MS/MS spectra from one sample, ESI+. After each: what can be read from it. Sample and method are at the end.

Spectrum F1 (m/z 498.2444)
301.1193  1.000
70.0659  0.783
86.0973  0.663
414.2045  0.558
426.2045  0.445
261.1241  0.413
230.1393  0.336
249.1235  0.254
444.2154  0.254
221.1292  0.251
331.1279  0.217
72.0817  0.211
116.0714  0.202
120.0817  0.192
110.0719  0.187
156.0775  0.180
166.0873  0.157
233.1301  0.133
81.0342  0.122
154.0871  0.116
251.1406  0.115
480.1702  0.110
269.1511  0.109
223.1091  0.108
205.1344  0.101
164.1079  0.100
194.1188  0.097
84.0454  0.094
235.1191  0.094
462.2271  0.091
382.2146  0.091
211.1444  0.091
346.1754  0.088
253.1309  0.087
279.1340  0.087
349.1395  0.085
Mass differences fit 3 H2O to 444.2154. Fragments with one fitting formula: 166.0873 C9H12NO2+, 156.0775 C6H10N3O2+, 120.0817 C8H10N+, 116.0714 C5H10NO2+, 110.0719 C5H8N3+, 86.0973 C5H12N+, 81.0342 C5H5O+, 70.0659 C4H8N+. No formula scored well. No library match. Retention time: 7.9 min.

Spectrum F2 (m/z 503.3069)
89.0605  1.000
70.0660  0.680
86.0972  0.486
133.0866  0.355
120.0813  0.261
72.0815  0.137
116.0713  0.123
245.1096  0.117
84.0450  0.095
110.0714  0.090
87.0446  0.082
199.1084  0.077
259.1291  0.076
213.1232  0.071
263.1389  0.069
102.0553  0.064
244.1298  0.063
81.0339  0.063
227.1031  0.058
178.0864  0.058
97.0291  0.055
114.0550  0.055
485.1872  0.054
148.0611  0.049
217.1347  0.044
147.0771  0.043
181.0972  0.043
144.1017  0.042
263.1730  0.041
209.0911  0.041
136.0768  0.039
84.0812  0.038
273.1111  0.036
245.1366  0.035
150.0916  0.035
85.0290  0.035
Fragments with one fitting formula: 133.0866 C6H13O3+, 120.0813 C8H10N+, 116.0713 C5H10NO2+, 89.0605 C4H9O2+, 86.0972 C5H12N+, 84.0450 C4H6NO+, 72.0815 C4H10N+, 70.0660 C4H8N+. Tentative formulas, best first: C23H43N4O8+ (93% of fragment height). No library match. Retention time: 7.9 min.

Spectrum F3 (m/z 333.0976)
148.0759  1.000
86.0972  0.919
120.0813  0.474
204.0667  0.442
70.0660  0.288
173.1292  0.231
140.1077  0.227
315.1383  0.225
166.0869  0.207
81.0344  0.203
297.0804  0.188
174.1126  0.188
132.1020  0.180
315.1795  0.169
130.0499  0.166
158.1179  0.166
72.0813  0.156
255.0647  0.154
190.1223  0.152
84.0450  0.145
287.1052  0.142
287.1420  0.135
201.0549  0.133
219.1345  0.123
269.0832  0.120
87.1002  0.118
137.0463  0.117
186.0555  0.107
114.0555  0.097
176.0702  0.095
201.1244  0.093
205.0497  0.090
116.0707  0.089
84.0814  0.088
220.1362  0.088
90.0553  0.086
Mass differences fit CH2O2 + H2O to 269.0832. Fragments with one fitting formula: 173.1292 C8H17N2O2+, 148.0759 C9H10NO+, 140.1077 C8H14NO+, 130.0499 C5H8NO3+, 120.0813 C8H10N+, 86.0972 C5H12N+, 81.0344 C5H5O+, 70.0660 C4H8N+. No formula scored well. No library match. Retention time: 7.9 min.

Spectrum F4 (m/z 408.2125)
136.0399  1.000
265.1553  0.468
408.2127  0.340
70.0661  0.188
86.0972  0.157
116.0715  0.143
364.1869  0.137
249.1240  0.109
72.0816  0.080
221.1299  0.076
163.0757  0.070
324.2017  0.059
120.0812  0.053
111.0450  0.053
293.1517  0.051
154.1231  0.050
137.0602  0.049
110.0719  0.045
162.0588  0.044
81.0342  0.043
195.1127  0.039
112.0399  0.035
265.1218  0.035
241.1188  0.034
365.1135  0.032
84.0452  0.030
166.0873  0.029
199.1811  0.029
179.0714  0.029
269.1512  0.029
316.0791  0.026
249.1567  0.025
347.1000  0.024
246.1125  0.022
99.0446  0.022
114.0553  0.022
Likely formula C20H29N3O6 ([M+H]+, ion C20H30N3O6+). (p = 0.81). Retention time: 7.9 min.

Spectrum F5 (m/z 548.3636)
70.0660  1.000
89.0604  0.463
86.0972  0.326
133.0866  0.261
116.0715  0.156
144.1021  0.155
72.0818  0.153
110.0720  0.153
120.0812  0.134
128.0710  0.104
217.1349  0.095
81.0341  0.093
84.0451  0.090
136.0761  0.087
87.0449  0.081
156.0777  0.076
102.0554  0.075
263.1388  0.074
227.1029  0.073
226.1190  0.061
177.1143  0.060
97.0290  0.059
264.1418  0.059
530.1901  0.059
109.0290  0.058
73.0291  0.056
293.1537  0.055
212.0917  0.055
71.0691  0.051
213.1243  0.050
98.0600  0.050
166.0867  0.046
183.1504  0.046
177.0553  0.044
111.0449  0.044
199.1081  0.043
Tentative composition C24H54NO12+. The call may need more than this one scan. (p = 0.70). Retention time: 7.9 min.

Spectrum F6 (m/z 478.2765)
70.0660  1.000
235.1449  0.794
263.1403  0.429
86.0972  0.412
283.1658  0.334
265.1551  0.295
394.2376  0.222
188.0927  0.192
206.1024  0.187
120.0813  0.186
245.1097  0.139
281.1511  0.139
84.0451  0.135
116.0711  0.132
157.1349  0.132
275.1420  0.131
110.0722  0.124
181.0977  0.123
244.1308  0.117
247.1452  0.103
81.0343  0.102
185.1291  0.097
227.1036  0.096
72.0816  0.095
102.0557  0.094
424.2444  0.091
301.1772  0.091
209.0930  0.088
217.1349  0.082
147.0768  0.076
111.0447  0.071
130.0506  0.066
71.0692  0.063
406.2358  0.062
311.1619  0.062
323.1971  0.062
Fragments with one fitting formula: 120.0813 C8H10N+, 116.0711 C5H10NO2+, 110.0722 C5H8N3+, 86.0972 C5H12N+, 84.0451 C4H6NO+, 81.0343 C5H5O+, 72.0816 C4H10N+, 70.0660 C4H8N+. No formula scored well. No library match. Retention time: 7.9 min.

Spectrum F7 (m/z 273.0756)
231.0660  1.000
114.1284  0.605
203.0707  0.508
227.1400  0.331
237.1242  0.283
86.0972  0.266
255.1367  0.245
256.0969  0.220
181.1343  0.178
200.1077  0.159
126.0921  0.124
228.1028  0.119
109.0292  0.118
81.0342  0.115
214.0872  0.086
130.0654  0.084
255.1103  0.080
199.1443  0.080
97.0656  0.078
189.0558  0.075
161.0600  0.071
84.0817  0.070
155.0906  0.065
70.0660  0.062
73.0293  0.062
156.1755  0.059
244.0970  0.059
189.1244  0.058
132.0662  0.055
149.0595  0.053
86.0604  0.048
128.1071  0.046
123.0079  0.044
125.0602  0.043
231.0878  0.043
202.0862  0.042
Mass differences fit C2H2O to 231.0660. Fragments with one fitting formula: 130.0654 C9H8N+, 126.0921 C7H12NO+, 109.0292 C6H5O2+, 97.0656 C6H9O+, 86.0972 C5H12N+, 84.0817 C5H10N+, 81.0342 C5H5O+, 70.0660 C4H8N+. No formula scored well. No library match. Retention time: 7.9 min.

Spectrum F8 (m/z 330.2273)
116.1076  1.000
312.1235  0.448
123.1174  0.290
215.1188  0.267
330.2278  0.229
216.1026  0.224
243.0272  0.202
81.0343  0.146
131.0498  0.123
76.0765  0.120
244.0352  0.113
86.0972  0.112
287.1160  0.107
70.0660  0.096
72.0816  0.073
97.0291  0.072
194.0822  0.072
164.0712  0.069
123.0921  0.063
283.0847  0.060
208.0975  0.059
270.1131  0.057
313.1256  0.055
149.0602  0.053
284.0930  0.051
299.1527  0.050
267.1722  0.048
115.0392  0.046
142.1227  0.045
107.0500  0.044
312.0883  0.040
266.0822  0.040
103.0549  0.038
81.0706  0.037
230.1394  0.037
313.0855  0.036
Tentative composition C17H32NO5+. (p = 0.52). Retention time: 7.9 min.

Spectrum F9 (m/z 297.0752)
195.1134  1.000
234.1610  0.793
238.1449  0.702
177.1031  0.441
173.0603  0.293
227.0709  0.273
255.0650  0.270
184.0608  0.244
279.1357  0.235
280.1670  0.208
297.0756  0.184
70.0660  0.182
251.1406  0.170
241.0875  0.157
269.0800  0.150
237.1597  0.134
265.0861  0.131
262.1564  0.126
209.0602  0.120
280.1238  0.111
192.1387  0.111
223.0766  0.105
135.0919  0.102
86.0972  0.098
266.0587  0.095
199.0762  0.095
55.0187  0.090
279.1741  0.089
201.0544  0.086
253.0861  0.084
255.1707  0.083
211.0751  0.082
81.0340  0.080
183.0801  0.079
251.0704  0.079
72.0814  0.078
Mass differences fit C2H2O to 255.0650, C2H2O3 to 223.0766. Fragments with one fitting formula: 135.0919 C8H11N2+, 86.0972 C5H12N+, 81.0340 C5H5O+, 72.0814 C4H10N+, 70.0660 C4H8N+, 55.0187 C3H3O+. No formula scored well. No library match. Retention time: 7.9 min.

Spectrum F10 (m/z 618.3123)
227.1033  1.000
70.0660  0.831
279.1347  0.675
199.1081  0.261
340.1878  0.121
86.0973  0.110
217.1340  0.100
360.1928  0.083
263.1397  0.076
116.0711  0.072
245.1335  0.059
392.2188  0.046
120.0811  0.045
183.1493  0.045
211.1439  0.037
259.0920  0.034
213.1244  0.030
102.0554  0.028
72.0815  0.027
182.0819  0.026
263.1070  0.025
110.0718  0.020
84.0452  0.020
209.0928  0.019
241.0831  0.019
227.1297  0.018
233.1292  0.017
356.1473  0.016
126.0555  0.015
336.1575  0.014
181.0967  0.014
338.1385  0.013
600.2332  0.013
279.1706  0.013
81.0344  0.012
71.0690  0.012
Assigned ions: 340.1878 C16H26N3O5+, 279.1347 C14H19N2O4+, 227.1033 C10H15N2O4+, 199.1081 C9H15N2O3+, 86.0973 C5H12N+, 70.0660 C4H8N+. Tentatively CC(C)CC(NC(=O)C(CCC(=O)O)NC(=O)C1CCCN1)C(=O)N1CCCC1C(=O)NC(Cc1ccc(O)cc1)C(=O)O or a related isomer (C30H43N5O9, [M+H]+). (p = 0.52). Retention time: 7.9 min.

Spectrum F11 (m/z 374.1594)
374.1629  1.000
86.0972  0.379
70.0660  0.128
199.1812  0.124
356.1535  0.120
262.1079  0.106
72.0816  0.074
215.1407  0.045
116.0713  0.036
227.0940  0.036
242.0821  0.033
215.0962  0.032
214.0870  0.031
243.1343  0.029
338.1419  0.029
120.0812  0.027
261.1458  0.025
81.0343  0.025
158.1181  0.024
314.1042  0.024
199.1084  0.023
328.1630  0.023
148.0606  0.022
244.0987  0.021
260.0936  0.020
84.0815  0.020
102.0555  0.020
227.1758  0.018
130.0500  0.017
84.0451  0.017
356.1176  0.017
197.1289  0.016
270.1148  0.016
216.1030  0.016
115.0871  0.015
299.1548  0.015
Likely formula C20H23NO6 ([M+H]+, ion C20H24NO6+). (p = 0.82). Retention time: 7.9 min.

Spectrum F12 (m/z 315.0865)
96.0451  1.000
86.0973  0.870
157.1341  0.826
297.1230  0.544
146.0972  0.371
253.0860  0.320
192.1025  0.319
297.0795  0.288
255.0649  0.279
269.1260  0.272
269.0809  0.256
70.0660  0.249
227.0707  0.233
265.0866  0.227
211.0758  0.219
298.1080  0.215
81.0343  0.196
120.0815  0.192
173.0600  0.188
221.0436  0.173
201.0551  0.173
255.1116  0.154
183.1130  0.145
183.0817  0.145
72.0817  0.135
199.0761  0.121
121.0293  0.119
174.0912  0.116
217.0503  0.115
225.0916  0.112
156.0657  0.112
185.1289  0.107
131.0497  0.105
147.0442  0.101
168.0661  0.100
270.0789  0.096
Likely metal adduct ion. (p = 0.55). Retention time: 7.9 min.

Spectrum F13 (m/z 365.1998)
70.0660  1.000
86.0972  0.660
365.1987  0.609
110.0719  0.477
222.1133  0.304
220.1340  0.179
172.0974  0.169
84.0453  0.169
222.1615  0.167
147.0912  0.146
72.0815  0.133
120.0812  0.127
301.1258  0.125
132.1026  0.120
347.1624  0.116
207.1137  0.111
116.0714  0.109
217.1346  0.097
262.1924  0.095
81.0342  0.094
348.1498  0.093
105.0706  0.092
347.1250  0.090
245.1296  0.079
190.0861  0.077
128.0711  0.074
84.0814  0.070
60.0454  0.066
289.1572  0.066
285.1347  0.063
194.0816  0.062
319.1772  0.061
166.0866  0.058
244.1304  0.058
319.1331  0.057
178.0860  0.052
Fragments with one fitting formula: 132.1026 C6H14NO2+, 120.0812 C8H10N+, 116.0714 C5H10NO2+, 110.0719 C5H8N3+, 86.0972 C5H12N+, 84.0453 C4H6NO+, 72.0815 C4H10N+, 70.0660 C4H8N+. No formula scored well. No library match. Retention time: 7.9 min.

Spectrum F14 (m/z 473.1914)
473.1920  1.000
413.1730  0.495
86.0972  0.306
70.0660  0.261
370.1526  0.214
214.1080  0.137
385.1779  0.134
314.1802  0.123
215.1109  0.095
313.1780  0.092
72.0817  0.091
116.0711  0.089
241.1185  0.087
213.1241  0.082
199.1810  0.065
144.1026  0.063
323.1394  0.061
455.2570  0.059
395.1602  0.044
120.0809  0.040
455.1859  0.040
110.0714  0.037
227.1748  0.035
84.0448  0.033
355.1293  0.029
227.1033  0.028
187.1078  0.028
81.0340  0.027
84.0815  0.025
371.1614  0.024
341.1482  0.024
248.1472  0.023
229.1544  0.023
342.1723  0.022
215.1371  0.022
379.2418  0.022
Mass differences fit C2H4O2 to 413.1730. Likely formula C24H28N2O8 ([M+H]+, ion C24H29N2O8+). (p = 0.82). Retention time: 7.9 min.

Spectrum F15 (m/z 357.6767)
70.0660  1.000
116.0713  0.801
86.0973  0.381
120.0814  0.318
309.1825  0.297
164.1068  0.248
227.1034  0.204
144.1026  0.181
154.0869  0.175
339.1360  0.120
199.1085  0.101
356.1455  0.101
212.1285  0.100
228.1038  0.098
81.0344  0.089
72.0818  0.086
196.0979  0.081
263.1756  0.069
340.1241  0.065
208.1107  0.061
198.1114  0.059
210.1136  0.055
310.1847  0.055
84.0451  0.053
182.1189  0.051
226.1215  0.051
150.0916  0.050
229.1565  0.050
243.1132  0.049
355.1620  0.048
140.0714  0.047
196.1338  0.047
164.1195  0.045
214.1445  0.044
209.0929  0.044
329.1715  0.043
Fragments with one fitting formula: 154.0869 C8H12NO2+, 144.1026 C7H14NO2+, 120.0814 C8H10N+, 116.0713 C5H10NO2+, 86.0973 C5H12N+, 84.0451 C4H6NO+, 81.0344 C5H5O+, 70.0660 C4H8N+. No formula scored well. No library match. Retention time: 7.9 min.

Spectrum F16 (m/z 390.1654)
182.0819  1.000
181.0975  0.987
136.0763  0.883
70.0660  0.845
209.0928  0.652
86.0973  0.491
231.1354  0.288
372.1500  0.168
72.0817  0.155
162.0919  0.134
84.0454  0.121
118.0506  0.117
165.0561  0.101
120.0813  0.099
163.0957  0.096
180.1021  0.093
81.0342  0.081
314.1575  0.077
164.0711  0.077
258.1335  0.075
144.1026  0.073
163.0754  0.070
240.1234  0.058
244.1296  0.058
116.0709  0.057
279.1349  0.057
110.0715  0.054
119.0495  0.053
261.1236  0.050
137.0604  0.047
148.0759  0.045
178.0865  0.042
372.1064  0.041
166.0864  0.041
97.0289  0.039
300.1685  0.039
Peaks explained: 209.0928 C10H13N2O3+, 182.0819 C9H12NO3+, 181.0975 C9H13N2O2+, 136.0763 C8H10NO+, 86.0973 C5H12N+, 70.0660 C4H8N+. Tentative composition C19H24N3O6+. (p = 0.53). Retention time: 7.9 min.

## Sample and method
Source given for the study: cereal vinegar sediment (food)
Mass spectrometer: Q Exactive HF-X
Extract: 80% methanol
Material: cereal vinegar sediment
Method: positive mode, HSS T3, Q Exactive HF-X
Title: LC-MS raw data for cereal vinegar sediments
